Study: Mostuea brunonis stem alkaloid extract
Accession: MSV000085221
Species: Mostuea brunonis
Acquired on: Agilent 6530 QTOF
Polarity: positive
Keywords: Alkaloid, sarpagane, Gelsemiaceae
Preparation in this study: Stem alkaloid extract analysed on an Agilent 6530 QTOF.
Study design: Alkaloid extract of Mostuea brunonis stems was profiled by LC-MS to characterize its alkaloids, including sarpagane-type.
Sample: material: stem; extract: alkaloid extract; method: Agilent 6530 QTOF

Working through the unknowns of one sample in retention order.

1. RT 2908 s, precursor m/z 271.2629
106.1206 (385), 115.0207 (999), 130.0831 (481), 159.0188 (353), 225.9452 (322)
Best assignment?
Ion formula probably C17H35O2+. Some main peaks are unassigned, so the spectrum may be mixed.

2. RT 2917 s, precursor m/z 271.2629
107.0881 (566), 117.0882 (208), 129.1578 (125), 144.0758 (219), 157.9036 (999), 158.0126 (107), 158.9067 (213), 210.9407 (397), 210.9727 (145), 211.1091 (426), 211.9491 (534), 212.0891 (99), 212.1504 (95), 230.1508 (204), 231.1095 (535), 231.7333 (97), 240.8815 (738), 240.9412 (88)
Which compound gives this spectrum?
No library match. No formula scored well.

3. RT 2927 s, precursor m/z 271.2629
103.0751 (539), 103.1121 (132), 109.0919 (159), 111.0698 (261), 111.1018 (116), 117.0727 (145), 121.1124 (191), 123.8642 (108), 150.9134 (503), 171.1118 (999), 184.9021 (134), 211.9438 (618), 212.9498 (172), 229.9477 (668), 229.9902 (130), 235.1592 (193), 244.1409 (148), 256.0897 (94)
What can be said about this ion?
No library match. No formula scored well. Low-mass fragments fit 103.0751 C5H11O2+.

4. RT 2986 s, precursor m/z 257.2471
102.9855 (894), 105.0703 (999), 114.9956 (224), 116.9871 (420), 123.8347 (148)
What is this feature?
Ion formula probably C16H33O2+. Some main peaks are unassigned, so the spectrum may be mixed.

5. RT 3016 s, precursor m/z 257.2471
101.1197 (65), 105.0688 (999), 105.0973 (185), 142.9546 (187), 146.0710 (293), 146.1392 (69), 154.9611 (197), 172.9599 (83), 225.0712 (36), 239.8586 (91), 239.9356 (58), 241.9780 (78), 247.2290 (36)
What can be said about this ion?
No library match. No formula scored well.

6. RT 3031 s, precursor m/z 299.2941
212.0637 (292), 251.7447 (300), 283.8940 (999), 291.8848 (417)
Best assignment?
Ion formula probably C19H39O2+. Some main peaks are unassigned, so the spectrum may be mixed.

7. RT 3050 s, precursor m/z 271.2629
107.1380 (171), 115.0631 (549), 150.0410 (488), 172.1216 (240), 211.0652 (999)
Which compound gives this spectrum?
Ion formula probably C17H35O2+. Some main peaks are unassigned, so the spectrum may be mixed.
